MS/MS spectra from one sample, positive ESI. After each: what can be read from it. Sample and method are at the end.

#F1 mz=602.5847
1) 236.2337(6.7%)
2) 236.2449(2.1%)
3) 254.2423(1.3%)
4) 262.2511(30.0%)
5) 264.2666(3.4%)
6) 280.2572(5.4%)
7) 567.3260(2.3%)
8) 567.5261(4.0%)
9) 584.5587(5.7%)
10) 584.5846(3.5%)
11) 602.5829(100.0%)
Ion formula C40H76NO2+; adduct and structure open. A better scan would help confirm this. tR 486 s.

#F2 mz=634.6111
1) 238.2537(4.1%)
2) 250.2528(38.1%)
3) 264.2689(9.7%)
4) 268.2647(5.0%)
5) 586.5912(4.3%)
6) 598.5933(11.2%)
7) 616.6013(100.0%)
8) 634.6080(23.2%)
C41H80NO3+; most likely C41H79NO3 as [M+H]+. No structure assigned. Likely class: Sphingolipids. Confidence 0.99. tR 497 s.
Peak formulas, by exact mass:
m/z 238.2537 C16H32N+
m/z 250.2528 C17H32N+
m/z 264.2689 C18H34N+
m/z 268.2647 C17H34NO+
m/z 586.5912 C40H76NO+ loss of CH4O2
m/z 598.5933 C41H76NO+ loss of 2 H2O
m/z 616.6013 C41H78NO2+ loss of H2O
m/z 634.6080 C41H80NO3+ precursor

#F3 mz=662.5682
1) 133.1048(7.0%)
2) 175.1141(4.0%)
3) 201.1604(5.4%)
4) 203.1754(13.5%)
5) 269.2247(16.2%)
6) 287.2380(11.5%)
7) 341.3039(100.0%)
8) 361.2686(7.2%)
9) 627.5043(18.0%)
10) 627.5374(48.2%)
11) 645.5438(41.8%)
C41H76NO5+; most likely C41H72O5 as [M+NH4]+. No structure assigned. Likely class: Glycerolipids. A better scan would help confirm this. Confidence 0.86. tR 489 s.
Peak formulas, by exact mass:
m/z 287.2380 C20H31O+
m/z 341.3039 C21H41O3+
m/z 627.5374 C41H71O4+ loss of H2O + NH3
m/z 645.5438 C41H73O5+ loss of NH3

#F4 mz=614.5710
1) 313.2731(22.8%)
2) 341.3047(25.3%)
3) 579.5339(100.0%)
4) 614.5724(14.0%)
C37H76NO5+; most likely C37H72O5 as [M+NH4]+. No structure assigned. Likely class: Glycerolipids. Confidence 0.90. tR 507 s.
Peak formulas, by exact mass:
m/z 313.2731 C19H37O3+
m/z 341.3047 C21H41O3+
m/z 579.5339 C37H71O4+ loss of H2O + NH3
m/z 614.5724 C37H76NO5+ precursor

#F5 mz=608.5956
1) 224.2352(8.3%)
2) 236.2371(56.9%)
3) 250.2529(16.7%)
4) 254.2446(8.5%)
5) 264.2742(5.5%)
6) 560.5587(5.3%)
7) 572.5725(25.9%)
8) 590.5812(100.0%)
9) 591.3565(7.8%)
Ion formula C39H78NO3+; adduct and structure open. A better scan would help confirm this. tR 501 s.

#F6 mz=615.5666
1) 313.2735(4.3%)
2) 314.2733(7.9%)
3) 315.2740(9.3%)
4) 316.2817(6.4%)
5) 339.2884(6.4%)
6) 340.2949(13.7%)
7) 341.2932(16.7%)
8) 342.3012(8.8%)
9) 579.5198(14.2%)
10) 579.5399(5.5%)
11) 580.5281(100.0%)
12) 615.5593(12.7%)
Candidate ion formulas, none certain: C36H75N2O5+ (53% of fragment height). tR 484 s.

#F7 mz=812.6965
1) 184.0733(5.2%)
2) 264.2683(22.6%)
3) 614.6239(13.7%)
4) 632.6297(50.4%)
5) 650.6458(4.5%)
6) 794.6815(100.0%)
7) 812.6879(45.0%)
Ion formula C48H94NO8+; adduct and structure open. tR 507 s.

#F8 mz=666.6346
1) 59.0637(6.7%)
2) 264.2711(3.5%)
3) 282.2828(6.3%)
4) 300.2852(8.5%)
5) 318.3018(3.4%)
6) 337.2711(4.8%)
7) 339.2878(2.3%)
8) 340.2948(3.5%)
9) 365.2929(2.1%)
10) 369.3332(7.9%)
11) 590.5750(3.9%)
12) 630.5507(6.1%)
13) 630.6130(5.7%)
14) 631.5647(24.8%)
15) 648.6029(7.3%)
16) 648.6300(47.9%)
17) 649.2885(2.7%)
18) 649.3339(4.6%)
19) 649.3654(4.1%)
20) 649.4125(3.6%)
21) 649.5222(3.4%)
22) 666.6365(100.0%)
Ion formula C42H84NO4+; adduct and structure open. A better scan would help confirm this. tR 499 s.

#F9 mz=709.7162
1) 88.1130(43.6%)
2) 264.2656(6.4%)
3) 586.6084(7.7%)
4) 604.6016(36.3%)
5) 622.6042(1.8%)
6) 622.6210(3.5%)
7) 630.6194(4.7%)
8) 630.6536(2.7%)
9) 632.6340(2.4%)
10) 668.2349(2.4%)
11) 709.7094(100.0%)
Small ions: 88.1130 C5H14N+. Candidate ion formulas, none certain: C45H93N2O3+ (33% of fragment height). tR 512 s.

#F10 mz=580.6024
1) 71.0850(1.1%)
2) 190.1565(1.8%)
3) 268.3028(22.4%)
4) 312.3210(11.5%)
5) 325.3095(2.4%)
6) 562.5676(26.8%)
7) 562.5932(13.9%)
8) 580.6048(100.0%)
C38H78NO2+; most likely C38H77NO2 as [M+H]+. No structure assigned. Confidence 0.84. tR 514 s.
Peak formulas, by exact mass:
m/z 71.0850 C5H11+
m/z 325.3095 C21H41O2+
m/z 562.5932 C38H76NO+ loss of H2O
m/z 580.6048 C38H78NO2+ precursor
Structure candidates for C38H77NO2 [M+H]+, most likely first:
21% N-(1-hydroxyoctadecan-2-yl)icosanamide, CCCCCCCCCCCCCCCCCCCC(=O)NC(CO)CCCCCCCCCCCCCCCC
7% N-[(2S,3R)-3-hydroxyoctadecan-2-yl]icosanamide, CCCCCCCCCCCCCCCCCCCC(=O)NC(C)C(O)CCCCCCCCCCCCCCC
72% none of these

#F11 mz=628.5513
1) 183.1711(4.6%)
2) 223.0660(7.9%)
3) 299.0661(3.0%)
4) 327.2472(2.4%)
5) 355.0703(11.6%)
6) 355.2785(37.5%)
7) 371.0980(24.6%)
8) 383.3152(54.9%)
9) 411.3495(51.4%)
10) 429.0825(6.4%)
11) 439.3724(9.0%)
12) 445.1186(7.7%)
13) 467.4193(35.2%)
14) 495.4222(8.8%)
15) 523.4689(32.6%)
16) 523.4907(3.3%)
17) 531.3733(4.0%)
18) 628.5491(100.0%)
Ion formula C37H74NO6+; adduct and structure open. A better scan would help confirm this. tR 502 s.

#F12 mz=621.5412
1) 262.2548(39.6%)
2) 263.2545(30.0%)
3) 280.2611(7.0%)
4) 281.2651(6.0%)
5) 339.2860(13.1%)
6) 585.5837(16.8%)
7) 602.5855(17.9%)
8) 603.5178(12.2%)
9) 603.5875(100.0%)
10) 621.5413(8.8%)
Best ion formula, uncertain: C39H73O5+. Some main peaks are unassigned, so the spectrum may be mixed. tR 489 s.

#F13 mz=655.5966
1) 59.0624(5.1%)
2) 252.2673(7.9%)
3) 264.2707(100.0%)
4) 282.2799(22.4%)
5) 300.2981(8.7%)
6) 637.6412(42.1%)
Best ion formula, uncertain: C42H80NaO3+. Another ion of the same compound would help confirm this. tR 510 s.

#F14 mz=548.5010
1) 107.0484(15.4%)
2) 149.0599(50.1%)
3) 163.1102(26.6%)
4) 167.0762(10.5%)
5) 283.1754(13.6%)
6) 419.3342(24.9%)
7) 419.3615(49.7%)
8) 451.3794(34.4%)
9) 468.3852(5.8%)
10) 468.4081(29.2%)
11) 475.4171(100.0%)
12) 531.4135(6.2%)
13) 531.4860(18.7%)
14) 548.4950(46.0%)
Ion formula C35H66NO3+; adduct and structure open. A better scan would help confirm this. tR 511 s.

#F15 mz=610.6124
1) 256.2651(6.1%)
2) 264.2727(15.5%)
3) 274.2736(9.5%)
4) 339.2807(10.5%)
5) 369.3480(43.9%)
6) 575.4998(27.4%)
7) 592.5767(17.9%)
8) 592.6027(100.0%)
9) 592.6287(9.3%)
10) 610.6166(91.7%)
C39H80NO3+; most likely C39H79NO3 as [M+H]+. No structure assigned. Likely class: Sphingolipids. A better scan would help confirm this. Confidence 0.87. tR 509 s.
Peak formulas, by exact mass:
m/z 256.2651 C16H34NO+
m/z 274.2736 C16H36NO2+
m/z 592.6027 C39H78NO2+ loss of H2O
m/z 610.6166 C39H80NO3+ precursor

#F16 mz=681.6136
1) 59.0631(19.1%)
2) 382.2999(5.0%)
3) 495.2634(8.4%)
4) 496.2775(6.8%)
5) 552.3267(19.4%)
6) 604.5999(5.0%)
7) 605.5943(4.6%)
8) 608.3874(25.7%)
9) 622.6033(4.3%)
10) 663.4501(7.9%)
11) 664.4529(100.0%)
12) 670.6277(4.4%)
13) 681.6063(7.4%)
Ion formula C41H81N2O5+; adduct and structure open. Another ion of the same compound would help confirm this. Some main peaks are unassigned, so the spectrum may be mixed. tR 512 s.

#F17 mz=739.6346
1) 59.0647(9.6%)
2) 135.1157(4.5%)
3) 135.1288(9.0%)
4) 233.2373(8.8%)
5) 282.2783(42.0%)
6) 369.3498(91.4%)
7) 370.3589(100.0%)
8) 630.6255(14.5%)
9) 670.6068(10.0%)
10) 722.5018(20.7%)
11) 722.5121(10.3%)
Best ion formula, uncertain: C47H83N2O4+. Another ion of the same compound would help confirm this. Confidence 0.72. tR 518 s.
Peak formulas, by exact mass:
m/z 282.2783 C18H36NO+
m/z 370.3589 C27H46+•

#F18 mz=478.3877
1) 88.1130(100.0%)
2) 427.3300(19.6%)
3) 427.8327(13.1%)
Best ion formula, uncertain: C29H52NO4+. A better scan would help confirm this. Confidence 0.86. tR 488 s.
Peak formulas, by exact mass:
m/z 88.1130 C5H14N+

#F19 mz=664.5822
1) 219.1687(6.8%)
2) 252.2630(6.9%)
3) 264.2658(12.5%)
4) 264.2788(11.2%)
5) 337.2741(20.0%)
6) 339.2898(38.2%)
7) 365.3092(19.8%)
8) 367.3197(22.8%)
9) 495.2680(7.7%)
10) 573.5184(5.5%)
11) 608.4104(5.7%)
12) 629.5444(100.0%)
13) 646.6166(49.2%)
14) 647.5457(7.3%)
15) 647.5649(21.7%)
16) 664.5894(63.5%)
Ion formula C41H78NO5+; adduct and structure open. A better scan would help confirm this. tR 493 s.

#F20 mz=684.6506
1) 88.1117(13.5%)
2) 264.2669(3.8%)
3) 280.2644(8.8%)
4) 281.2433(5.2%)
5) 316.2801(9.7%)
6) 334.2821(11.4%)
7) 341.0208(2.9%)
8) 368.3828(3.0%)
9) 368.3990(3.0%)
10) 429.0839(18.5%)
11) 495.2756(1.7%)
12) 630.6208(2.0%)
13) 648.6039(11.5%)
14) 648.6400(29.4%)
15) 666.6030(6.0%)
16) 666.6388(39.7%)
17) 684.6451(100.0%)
Ion formula C42H86NO5+; adduct and structure open. A better scan would help confirm this. tR 510 s.

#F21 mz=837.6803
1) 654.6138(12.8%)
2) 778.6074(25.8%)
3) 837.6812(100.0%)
Lipid SM 42:1;O2 (C47H95N2O6P, [M+Na]+); chains and positions are not fixed. Confidence 0.94. tR 495 s.
Peak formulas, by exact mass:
m/z 778.6074 C44H86NNaO6P+ loss of C3H9N
m/z 837.6812 C47H95N2NaO6P+ precursor

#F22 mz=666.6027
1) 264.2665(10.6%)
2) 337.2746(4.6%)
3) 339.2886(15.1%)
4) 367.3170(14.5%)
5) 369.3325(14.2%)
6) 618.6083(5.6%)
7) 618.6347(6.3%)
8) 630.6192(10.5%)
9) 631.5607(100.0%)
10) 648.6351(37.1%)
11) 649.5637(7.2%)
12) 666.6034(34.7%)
Ion formula C41H80NO5+; adduct and structure open. A better scan would help confirm this. tR 518 s.

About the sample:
Organism or sample type: Homo sapiens
Clinical group: metabolic syndrome
Material: plasma
Time: visit 1
Title: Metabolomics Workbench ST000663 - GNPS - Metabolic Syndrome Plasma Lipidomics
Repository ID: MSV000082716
